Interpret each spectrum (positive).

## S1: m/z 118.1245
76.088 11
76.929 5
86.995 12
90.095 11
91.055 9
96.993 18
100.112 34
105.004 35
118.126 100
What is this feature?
Low-mass fragments fit 100.112 C6H14N+. Formula: undetermined. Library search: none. Elutes at 0.4 min.

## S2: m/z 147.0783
84.045 100 C4H6NO+
84.082 27
84.963 15
85.033 9
85.055 10
102.061 11
112.115 27
114.975 5
118.033 3
120.043 5
123.021 5
130.051 12 C5H8NO3+
132.070 6
133.036 7
133.960 6
Annotation?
[M+H]+ of C5H10N2O3, probably Glutamine, NC(=O)CCC(N)C(=O)O. Likely class: Carboxylic acids and derivatives. A better scan would help confirm this. (p = 0.77). Elutes at 0.4 min.
Possible structures for C5H10N2O3 [M+H]+ (probability): Glutamine, NC(=O)CCC(N)C(=O)O, p=0.77; something else, p=0.23

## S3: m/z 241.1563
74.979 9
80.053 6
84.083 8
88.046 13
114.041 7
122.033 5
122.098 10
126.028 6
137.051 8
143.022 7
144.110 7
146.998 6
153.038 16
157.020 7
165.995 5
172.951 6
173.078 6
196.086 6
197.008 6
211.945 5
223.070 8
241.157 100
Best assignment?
Ion formula probably C12H21N2O3+. A better scan would help confirm this. Elutes at 0.4 min.

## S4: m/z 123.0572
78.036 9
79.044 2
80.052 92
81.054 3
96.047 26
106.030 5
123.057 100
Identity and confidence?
Losses from the precursor: HCN to 96.047, HNCO to 80.052, CH3NO to 78.036. Formula: undetermined. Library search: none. Elutes at 0.4 min.

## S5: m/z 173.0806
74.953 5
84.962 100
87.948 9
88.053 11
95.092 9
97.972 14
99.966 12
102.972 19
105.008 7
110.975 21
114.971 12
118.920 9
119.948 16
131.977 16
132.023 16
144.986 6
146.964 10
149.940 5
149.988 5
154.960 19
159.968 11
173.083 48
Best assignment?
Reads as inorganic or metal-containing ion. A better scan would help confirm this. (p = 0.78). Elutes at 0.4 min.

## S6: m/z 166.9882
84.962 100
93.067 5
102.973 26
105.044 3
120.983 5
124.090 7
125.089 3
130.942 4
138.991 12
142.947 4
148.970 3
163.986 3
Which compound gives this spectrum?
Reads as inorganic or metal-containing ion. (p = 0.80). Elutes at 0.5 min.

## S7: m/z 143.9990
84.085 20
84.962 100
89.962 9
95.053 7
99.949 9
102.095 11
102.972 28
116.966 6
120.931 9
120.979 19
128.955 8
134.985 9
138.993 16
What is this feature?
Reads as inorganic or metal-containing ion. (p = 0.80). Elutes at 0.5 min.

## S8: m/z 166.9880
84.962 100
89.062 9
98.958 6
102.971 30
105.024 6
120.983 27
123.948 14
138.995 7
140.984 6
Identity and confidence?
Reads as inorganic or metal-containing ion. (p = 0.80). Elutes at 0.6 min.

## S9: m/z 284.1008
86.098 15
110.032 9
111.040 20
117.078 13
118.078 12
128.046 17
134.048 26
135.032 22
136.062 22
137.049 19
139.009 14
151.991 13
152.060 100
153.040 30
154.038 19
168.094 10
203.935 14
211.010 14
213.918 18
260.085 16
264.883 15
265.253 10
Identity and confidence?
Likely formula C10H13N5O5 ([M+H]+, ion C10H14N5O5+). Elutes at 0.6 min.

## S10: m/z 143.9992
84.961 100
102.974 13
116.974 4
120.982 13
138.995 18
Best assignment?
Reads as inorganic or metal-containing ion. (p = 0.80). Elutes at 0.6 min.

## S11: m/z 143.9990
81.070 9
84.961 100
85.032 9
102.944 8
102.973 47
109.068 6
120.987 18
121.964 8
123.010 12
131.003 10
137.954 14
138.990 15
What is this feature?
Reads as inorganic or metal-containing ion. (p = 0.80). Elutes at 0.6 min.

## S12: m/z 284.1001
79.058 29
81.073 17
83.977 10
110.036 34
113.059 8 C6H9O2+
118.967 13
129.981 14
135.033 24
152.059 100
153.061 18
153.909 7
154.039 7
157.014 9 C6H5O5+
172.992 18
183.055 15
196.876 11
216.854 10
227.081 9
239.156 11
264.093 9
266.018 10
266.285 10
What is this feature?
Likely formula C10H13N5O5 ([M+H]+, ion C10H14N5O5+). Likely class: Purine nucleosides. (p = 0.84). Elutes at 0.6 min.
Possible structures for C10H13N5O5 [M+H]+ (probability): Guanosine, Nc1nc2c(ncn2C2OC(CO)C(O)C2O)c(=O)[nH]1, p=0.35; CC1OC(O)(n2cnc3c(=O)[nH]c(N)nc32)C(O)C1O, p=0.04; Nc1nc2c(ncn2CC2OC(O)C(O)C2O)c(=O)[nH]1, p=0.03; something else, p=0.58

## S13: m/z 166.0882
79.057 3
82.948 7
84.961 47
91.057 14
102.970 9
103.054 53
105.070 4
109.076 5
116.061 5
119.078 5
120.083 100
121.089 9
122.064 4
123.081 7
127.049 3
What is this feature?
Ion formula probably C9H12NO2+. A better scan would help confirm this. Elutes at 0.6 min.

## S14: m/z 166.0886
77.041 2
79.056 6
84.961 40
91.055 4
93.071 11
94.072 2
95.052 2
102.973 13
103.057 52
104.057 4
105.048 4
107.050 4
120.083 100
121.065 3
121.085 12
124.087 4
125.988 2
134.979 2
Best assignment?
Losses from the precursor: CH2O2 to 120.083. Low-mass fragments fit 93.071 C7H9+, 79.056 C6H7+. Formula: undetermined. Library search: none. Elutes at 0.7 min.

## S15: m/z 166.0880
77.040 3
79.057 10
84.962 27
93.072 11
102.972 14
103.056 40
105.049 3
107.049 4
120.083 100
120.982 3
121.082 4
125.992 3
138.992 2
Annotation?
Ion formula probably C9H12NO2+. A better scan would help confirm this. Elutes at 0.7 min.

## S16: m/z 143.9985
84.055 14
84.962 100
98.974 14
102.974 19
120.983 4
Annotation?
Reads as inorganic or metal-containing ion. (p = 0.80). Elutes at 0.8 min.

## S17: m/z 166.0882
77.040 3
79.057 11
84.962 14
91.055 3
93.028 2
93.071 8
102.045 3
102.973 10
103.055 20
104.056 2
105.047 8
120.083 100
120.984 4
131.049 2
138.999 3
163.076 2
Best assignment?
Ion formula probably C9H12NO2+. A better scan would help confirm this. Elutes at 0.8 min.

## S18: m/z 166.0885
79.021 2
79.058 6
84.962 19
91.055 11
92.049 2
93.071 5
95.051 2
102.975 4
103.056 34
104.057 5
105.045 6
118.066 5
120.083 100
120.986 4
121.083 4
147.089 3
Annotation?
Losses from the precursor: CH2O2 to 120.083. Low-mass fragments fit 91.055 C7H7+. Formula: undetermined. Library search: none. Elutes at 0.9 min.

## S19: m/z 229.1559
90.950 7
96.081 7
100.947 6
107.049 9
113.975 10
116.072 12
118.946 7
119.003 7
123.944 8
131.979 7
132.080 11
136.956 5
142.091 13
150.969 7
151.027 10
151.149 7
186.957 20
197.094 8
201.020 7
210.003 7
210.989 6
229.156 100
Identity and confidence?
Ion formula probably C11H21N2O3+. A better scan would help confirm this. Elutes at 0.9 min.

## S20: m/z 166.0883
79.057 14
84.961 29
91.058 5
92.947 3
93.069 2
95.049 3
102.043 2
102.973 2
103.056 35 C8H7+
105.045 2
120.082 100 C8H10N+
121.086 8
131.050 2
138.996 7
What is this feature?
Tentatively Phenylalanine, NC(Cc1ccccc1)C(=O)O (C9H11NO2, [M+H]+). A better scan would help confirm this. (p = 0.66). Elutes at 0.9 min.
Possible structures for C9H11NO2 [M+H]+ (probability): Phenylalanine, NC(Cc1ccccc1)C(=O)O, p=0.66; something else, p=0.34

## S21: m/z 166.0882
77.040 2
79.054 4
84.962 35
88.027 3
93.071 5 C7H9+
95.051 3
102.973 8
103.056 41 C8H7+
104.060 4
105.042 2
118.066 3
120.083 100 C8H10N+
121.086 5
138.992 5
166.086 4 precursor
What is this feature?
Tentatively Phenylalanine, NC(Cc1ccccc1)C(=O)O (C9H11NO2, [M+H]+). A better scan would help confirm this. (p = 0.56). Elutes at 0.9 min.
Possible structures for C9H11NO2 [M+H]+ (probability): Phenylalanine, NC(Cc1ccccc1)C(=O)O, p=0.56; something else, p=0.44

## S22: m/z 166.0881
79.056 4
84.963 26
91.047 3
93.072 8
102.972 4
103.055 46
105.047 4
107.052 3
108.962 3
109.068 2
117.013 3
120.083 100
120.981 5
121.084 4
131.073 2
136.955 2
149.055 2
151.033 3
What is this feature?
Losses from the precursor: CH2O2 to 120.083. Low-mass fragments fit 93.072 C7H9+. Formula: undetermined. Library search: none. Elutes at 0.9 min.

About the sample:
Organism: Mus musculus
Instrument: maXis
Sample: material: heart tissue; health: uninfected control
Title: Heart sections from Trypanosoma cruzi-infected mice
